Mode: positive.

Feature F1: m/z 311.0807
156.0765:100 C6H10N3O2+ from *Nc1cc(OC)nc(OC)n1
108.0442:38 C6H6NO+
156.0107:26 C6H6NO2S+ from *S(=O)(=O)c1ccc(N)cc1
311.0810:16 C12H15N4O4S+ precursor
173.0582:15 C9H7N3O+•
154.0606:15 C6H8N3O2+ from *Nc1cc(OC)nc(OC)n1
245.1034:14 C12H13N4O2+ (loss of H2O2S)
92.0500:9 C6H6N+ from *c1ccc(N)cc1
218.0232:9 C6H8N3O4S+ from *S(=O)(=O)Nc1cc(OC)nc(OC)n1
157.0792:9
230.0796:8
155.0682:6
141.0521:6
127.0496:5 C5H7N2O2+ (loss of C7H8N2O2S)
197.1173:3
109.0472:3
157.0483:3
183.1032:2
211.1331:2
110.0596:2
99.0553:2
236.0330:2
ID: [M+H]+ of C12H14N4O4S, probably Sulfadimethoxine, COc1cc(NS(=O)(=O)c2ccc(N)cc2)nc(OC)n1. (p = 0.78). tR 3.8 min.
Possible structures for C12H14N4O4S [M+H]+ (probability): Sulfadimethoxine, COc1cc(NS(=O)(=O)c2ccc(N)cc2)nc(OC)n1 (78%); sulphamoprine, COc1cc(OC)nc(NS(=O)(=O)c2ccc(N)cc2)n1 (9%); Sulfadoxine, COc1ncnc(NS(=O)(=O)c2ccc(N)cc2)c1OC (5%); something else (8%)

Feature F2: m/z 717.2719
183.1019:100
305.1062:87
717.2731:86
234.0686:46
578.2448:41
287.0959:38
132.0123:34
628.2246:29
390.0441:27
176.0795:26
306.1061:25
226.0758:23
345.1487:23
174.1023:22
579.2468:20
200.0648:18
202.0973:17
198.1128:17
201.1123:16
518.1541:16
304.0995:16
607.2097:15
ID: By mass alone: 174.1023 C10H12N3+. Formula: undetermined. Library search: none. tR 3.7 min.

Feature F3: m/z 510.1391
510.1388:100 C26H24NO10+ precursor
390.0959:18 C22H16NO6+ (loss of C4H8O4)
348.0866:12 C20H14NO5+ (loss of C6H10O5)
391.1015:3
420.1070:3 C23H18NO7+ (loss of C3H6O3)
349.0910:2
347.0782:1
360.0835:1
408.0508:1
350.0925:1
421.1161:1
ID: Likely formula C26H23NO10 ([M+H]+, ion C26H24NO10+). (p = 0.79). tR 3.3 min.
Possible structures for C26H23NO10 [M+H]+ (probability): O=C1OC2(c3ccc(O)cc3Oc3cc(O)ccc32)c2ccc(NC3OC(CO)C(O)C(O)C3O)cc21 (in silico) (18%); something else (82%)

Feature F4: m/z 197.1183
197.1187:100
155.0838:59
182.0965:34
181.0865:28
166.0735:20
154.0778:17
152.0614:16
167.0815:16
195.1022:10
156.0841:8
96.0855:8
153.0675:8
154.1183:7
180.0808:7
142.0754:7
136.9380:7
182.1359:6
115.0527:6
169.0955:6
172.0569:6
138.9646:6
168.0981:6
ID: Losses from the precursor: C2H7N to 152.0614. Formula: undetermined. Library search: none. tR 3.5 min.

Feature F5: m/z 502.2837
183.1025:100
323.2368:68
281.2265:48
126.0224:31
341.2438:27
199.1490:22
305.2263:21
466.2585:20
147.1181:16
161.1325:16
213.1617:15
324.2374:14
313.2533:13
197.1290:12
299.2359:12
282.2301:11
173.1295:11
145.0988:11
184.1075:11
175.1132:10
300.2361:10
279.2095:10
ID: Ion formula probably C25H44NO7S+. tR 3.7 min.

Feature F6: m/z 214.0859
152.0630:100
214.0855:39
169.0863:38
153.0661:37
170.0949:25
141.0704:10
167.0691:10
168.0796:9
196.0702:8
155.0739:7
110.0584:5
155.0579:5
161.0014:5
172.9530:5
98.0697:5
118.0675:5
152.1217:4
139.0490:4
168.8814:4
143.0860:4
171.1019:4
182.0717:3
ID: Composition C13H12NO2+; not identified further. This ion alone may not settle the call. tR 3.0 min.

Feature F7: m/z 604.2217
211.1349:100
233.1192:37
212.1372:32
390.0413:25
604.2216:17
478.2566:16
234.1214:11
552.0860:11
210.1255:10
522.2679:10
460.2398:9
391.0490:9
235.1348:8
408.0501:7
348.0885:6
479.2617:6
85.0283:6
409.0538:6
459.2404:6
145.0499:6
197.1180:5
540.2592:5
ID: By mass alone: 145.0499 C6H9O4+, 85.0283 C4H5O2+. Formula: undetermined. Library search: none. tR 3.5 min.

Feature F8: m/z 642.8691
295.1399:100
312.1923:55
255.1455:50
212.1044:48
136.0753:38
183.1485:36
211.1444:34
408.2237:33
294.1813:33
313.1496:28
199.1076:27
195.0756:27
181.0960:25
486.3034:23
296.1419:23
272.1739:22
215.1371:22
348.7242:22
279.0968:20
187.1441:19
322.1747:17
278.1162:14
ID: By mass alone: 136.0753 C8H10NO+. Formula: undetermined. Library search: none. tR 3.7 min.

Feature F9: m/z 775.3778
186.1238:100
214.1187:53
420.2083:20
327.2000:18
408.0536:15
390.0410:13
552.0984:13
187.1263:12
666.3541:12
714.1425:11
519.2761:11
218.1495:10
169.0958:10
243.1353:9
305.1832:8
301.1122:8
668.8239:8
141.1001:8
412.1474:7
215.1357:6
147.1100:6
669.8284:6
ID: Formula: undetermined. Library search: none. tR 3.2 min.

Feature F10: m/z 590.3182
590.3182:100 C29H44N5O8+ precursor
233.1278:85 C13H17N2O2+
261.1239:42 C14H17N2O3+
136.0768:30
183.1018:26
362.1729:26 C20H26O6+•
477.2353:22
348.0824:21 C15H14N3O7+
126.0565:19
195.1111:16 C8H13N5O+•
390.0391:15
493.2635:15 C24H37N4O7+ (loss of C5H7NO)
265.1306:14 C14H19NO4+•
378.1932:14 C23H26N2O3+•
213.1215:12 C8H15N5O2+•
237.1240:11 C12H17N2O3+
110.0728:11
230.1210:11
475.2557:10
215.1385:10 C10H19N2O3+
308.1061:9 C22H14NO+
410.1059:9
ID: Ion formula probably C29H44N5O8+. (p = 0.80). tR 3.2 min.
Possible structures for C29H43N5O8 [M+H]+ (probability): CCC(C)C(NC(=O)C(CCO)NC(=O)C(Cc1ccc(O)cc1)NC(=O)C1CCCN1)C(=O)N1CCCC1C(=O)O (in silico) (6%); CC(C)CC(NC(=O)C(NC(=O)C(Cc1ccc(O)cc1)NC(=O)C1CCCN1)C(C)O)C(=O)N1CCCC1C(=O)O (in silico) (5%); something else (89%)

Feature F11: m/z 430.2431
216.1231:100 C10H18NO4+
159.0648:34 C7H11O4+ from *CCOC(=O)CCC(=O)OC
123.1172:11 C9H15+
115.0388:11 C5H7O3+ from *C(=O)CCC(=O)OC
430.2425:9 C21H36NO8+ precursor
242.1367:9
102.0914:7 C5H12NO+
229.1554:5
99.0439:5 C5H7O2+
217.1301:5
284.1242:4
412.2192:3
129.1025:2
84.0818:2
81.0706:2
348.0914:2
116.0740:2
325.0912:2
156.0746:1
185.1281:1
103.0962:1
169.1013:1
ID: [M+H]+ of C21H35NO8, probably COC(=O)CCC(=O)OCCN1C(C)(C)CC(OC(=O)CCC(=O)OC)CC1(C)C. Likely class: Carboxylic acids and derivatives. (p = 0.77). tR 3.4 min.
Possible structures for C21H35NO8 [M+H]+ (probability): COC(=O)CCC(=O)OCCN1C(C)(C)CC(OC(=O)CCC(=O)OC)CC1(C)C (77%); something else (23%)

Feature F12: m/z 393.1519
216.0872:100
240.0889:61 C14H12N2O2+•
300.1104:41
230.1021:11 C10H16NO5+ (loss of C6H5N5O)
217.0929:11
204.0901:11
268.0839:9
272.1138:7 C13H14N5O2+ (loss of C3H7NO4)
246.0990:7 C11H12N5O2+ (loss of C5H9NO4)
301.1096:6
241.0919:6
218.0963:6
269.0876:5 C10H13N4O5+ (loss of C6H8N2O)
232.1253:4
311.0862:3
231.1105:3
393.1477:3 C16H21N6O6+ precursor
242.0920:3
202.0732:2
184.0680:2
183.1173:2
216.1273:2
ID: [M+H]+ of C16H20N6O6; best candidate, uncertain: COC(=O)NC(C(=O)OC)C(O)Cc1c(C)nc2n(C)c3nc[nH]c3c(=O)n12. (p = 0.64). tR 2.8 min.
Possible structures for C16H20N6O6 [M+H]+ (probability): COC(=O)NC(C(=O)OC)C(O)Cc1c(C)nc2n(C)c3nc[nH]c3c(=O)n12 (64%); COC(=O)NC(CC(O)c1c(C)nc2n(C)c3nc[nH]c3c(=O)n12)C(=O)OC (in silico) (3%); something else (33%)

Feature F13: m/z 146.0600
117.0567:100 C8H7N+•
91.0543:100 C7H7+ (loss of C2HNO)
118.0638:100
119.0677:33
89.0404:23
92.0567:16
90.0491:9
116.0481:6
144.0776:5
ID: Composition C9H8NO+; not identified further. Likely class: Indoles and derivatives. This scan alone may not settle the call. (p = 0.98). tR 3.1 min.

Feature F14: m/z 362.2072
120.0798:100 C8H10N+
247.1432:51 C14H19N2O2+ (loss of C5H9NO2)
201.1386:32 C13H17N2+ (loss of C6H11NO4)
202.1242:20
116.0718:16
100.0760:13 C5H10NO+
230.1206:13
263.1392:11 C14H19N2O3+ (loss of C5H9NO)
345.1833:8
248.1478:8
131.0491:7 C9H7O+
229.1322:7 C14H17N2O+ (loss of C5H11NO3)
174.1279:6 C12H16N+ (loss of C7H12N2O4)
219.1482:5 C13H19N2O+ (loss of C6H9NO3)
114.0563:4
218.1021:3
159.0943:3
216.1167:3
246.0983:3
132.0457:3
352.2310:3
295.0726:3
ID: Tentatively Val-Phe-Pro, CC(C)C(N)C(=O)NC(Cc1ccccc1)C(=O)N1CCCC1C(=O)O or a related isomer (C19H27N3O4, [M+H]+). (p = 0.52). tR 2.9 min.
Possible structures for C19H27N3O4 [M+H]+ (probability): Val-Phe-Pro, CC(C)C(N)C(=O)NC(Cc1ccccc1)C(=O)N1CCCC1C(=O)O (7%); Phe-Val-Pro, CC(C)C(NC(=O)C(N)Cc1ccccc1)C(=O)N1CCCC1C(=O)O (5%); something else (88%)

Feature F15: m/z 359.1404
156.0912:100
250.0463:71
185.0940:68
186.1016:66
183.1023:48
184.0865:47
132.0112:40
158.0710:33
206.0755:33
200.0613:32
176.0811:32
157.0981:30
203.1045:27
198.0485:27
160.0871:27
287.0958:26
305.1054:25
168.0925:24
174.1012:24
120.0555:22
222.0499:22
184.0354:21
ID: By mass alone: 160.0871 C9H10N3+, 158.0710 C9H8N3+, 120.0555 C6H6N3+. Formula: undetermined. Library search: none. tR 3.7 min.

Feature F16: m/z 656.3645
233.1664:100
261.1600:87 C15H21N2O2+
249.1592:36 C14H21N2O2+
136.0755:31 C8H10NO+
120.0813:25 C8H10N+
283.1283:18 C13H19N2O5+
234.1684:16
374.2447:15
262.1602:14
265.1164:12 C11H15N5O3+•
277.1522:10
341.1507:9
390.0408:7
396.2126:6 C19H30N3O6+
250.1690:6
199.1820:6
183.1032:5
509.3173:5
378.2067:4 C24H28NO3+
144.0462:4
648.3147:4
375.2505:4
ID: Likely formula C34H49N5O8 ([M+H]+, ion C34H50N5O8+). (p = 0.97). tR 3.8 min.
Possible structures for C34H49N5O8 [M+H]+ (probability): CC(C)CC(NC(=O)C(N)Cc1ccccc1)C(=O)NC(CC(C)C)C(=O)NC(Cc1ccc(O)cc1)C(=O)NC(C(=O)O)C(C)O (in silico) (11%); something else (89%)

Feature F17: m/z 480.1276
480.1285:100 C25H22NO9+ precursor
348.0862:18 C20H14NO5+ (loss of C5H8O4)
390.0973:18 C22H16NO6+ (loss of C3H6O3)
349.0927:4
391.1030:3
360.0840:2 C18H16O8+•
420.1068:2 C23H18NO7+ (loss of C2H4O2)
392.1074:1
347.0769:1
346.1127:1
287.0733:1
110.0741:1
364.0572:1
389.0870:1
ID: Likely formula C25H21NO9 ([M+H]+, ion C25H22NO9+). (p = 0.85). tR 3.6 min.
Possible structures for C25H21NO9 [M+H]+ (probability): O=C1OC2(c3ccc(O)cc3Oc3cc(O)ccc32)c2ccc(NC3OCC(O)C(O)C3O)cc21 (in silico) (10%); O=C1OC2(c3ccc(O)cc3Oc3cc(O)ccc32)c2cc(NC3OCC(O)C(O)C3O)ccc21 (in silico) (9%); something else (81%)

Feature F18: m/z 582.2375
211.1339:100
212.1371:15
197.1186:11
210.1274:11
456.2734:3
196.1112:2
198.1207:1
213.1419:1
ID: Formula: undetermined. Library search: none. tR 3.5 min.

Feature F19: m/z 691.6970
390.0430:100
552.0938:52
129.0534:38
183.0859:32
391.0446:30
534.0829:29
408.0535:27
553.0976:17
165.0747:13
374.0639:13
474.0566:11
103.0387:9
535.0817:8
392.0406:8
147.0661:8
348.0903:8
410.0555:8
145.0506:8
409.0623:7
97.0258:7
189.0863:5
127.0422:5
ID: By mass alone: 147.0661 C7H7N4+, 145.0506 C7H5N4+, 103.0387 C4H7O3+. Formula: undetermined. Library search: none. tR 3.3 min.

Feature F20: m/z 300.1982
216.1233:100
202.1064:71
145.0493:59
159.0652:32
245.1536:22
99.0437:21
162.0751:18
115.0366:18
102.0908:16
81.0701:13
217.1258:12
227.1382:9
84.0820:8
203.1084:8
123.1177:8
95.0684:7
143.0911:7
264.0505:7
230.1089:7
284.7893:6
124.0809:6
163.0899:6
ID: By mass alone: 102.0908 C5H12NO+, 99.0437 C5H7O2+, 81.0701 C6H9+. Formula: undetermined. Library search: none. tR 2.8 min.

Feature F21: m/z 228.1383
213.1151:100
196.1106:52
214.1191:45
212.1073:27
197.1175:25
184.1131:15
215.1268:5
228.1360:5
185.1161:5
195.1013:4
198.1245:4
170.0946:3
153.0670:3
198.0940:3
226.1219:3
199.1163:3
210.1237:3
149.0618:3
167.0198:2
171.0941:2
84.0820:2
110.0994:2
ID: Ion formula probably C15H18NO+. This spectrum alone may not be enough to confirm it. tR 3.3 min.

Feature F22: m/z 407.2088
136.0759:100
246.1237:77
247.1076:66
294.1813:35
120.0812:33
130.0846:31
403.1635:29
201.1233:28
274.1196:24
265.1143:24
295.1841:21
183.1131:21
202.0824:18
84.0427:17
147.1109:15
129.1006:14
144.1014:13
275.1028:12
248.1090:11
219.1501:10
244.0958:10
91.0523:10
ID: By mass alone: 144.1014 C7H14NO2+, 136.0759 C8H10NO+. Formula: undetermined. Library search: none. tR 2.9 min.

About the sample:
Species: Mus musculus
Acquired on: impact
Health: healthy
Material: caecum tissue
Method: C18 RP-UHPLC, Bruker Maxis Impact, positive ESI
Extract: methanol-water (1:1)
Data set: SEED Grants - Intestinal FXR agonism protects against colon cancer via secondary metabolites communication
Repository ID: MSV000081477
